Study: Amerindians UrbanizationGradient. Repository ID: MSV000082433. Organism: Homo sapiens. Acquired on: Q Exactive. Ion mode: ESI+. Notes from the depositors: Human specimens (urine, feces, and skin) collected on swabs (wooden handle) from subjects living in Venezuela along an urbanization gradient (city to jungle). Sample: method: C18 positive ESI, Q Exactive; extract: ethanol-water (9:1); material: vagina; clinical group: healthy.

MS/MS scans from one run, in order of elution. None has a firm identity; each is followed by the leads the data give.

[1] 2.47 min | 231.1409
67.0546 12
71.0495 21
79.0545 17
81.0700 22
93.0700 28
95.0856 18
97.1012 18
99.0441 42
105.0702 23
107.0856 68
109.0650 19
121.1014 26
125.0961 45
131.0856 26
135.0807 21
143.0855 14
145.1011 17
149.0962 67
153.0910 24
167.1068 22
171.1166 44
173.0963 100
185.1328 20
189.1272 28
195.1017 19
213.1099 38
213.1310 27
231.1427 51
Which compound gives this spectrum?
Best ion formula, uncertain: C12H23O2S+. This spectrum alone may not be enough to confirm it.
Peak assignments: 67.0546 = C5H7+; 71.0495 = C4H7O+; 79.0545 = C6H7+; 81.0700 = C6H9+; 93.0700 = C7H9+; 95.0856 = C7H11+; 97.1012 = C7H13+; 99.0441 = C5H7O2+; 105.0702 = C8H9+; 107.0856 = C8H11+; 109.0650 = C7H9O+; 131.0856 = C10H11+; 145.1011 = C11H13+ (loss of CH10O2S); 149.0962 = C10H13O+ (loss of C2H10OS); 153.0910 = C9H13O2+ (loss of C3H10S); 167.1068 = C10H15O2+ (loss of C2H8S); 213.1310 = C12H21OS+ (loss of H2O); 231.1427 = C12H23O2S+ (precursor)
Ranked candidates for C12H24O3S [M+H-H2O]+: C[S+]([O-])CCCCCCCCCCC(=O)O (in silico), p=0.14; none of these, p=0.86

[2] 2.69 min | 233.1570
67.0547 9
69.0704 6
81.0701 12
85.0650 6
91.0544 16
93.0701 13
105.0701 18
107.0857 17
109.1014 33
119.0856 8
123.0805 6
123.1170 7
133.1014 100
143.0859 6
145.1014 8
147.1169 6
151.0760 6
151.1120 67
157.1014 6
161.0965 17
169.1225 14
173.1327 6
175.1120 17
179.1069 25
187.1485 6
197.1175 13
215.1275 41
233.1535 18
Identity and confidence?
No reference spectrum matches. No formula scored well. By mass alone: 85.0650 C5H9O+, 69.0704 C5H9+.

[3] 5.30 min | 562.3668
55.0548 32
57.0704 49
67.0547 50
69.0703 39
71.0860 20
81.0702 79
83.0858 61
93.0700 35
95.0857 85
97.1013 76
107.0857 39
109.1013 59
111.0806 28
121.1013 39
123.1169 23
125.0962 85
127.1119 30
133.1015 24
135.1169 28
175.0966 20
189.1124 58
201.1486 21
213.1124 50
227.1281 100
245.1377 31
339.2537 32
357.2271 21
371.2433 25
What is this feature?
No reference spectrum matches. No formula scored well. By mass alone: 135.1169 C10H15+, 127.1119 C8H15O+, 123.1169 C9H15+, 111.0806 C7H11O+, 109.1013 C8H13+, 107.0857 C8H11+, 97.1013 C7H13+, 95.0857 C7H11+, 93.0700 C7H9+, 83.0858 C6H11+, 81.0702 C6H9+, 71.0860 C5H11+, 69.0703 C5H9+, 67.0547 C5H7+, 57.0704 C4H9+, 55.0548 C4H7+.

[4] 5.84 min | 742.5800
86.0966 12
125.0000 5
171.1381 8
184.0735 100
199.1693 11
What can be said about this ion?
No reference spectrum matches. Tentative formulas, best first: C40H81NNaO9+, score 0.22. By mass alone: 86.0966 C5H12N+.

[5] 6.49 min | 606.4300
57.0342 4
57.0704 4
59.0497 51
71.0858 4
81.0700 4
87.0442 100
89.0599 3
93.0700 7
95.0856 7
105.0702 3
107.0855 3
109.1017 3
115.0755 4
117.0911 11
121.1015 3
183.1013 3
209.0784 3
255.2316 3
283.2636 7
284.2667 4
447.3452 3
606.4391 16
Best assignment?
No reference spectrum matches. No formula scored well. By mass alone: 95.0856 C7H11+, 93.0700 C7H9+, 87.0442 C4H7O2+, 59.0497 C3H7O+.

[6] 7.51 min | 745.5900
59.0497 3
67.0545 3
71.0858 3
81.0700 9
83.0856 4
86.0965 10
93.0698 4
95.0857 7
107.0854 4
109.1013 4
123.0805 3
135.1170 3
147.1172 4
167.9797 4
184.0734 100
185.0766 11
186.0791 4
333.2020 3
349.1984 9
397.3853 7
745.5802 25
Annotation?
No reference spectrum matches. No formula scored well. By mass alone: 95.0857 C7H11+, 86.0965 C5H12N+, 81.0700 C6H9+.
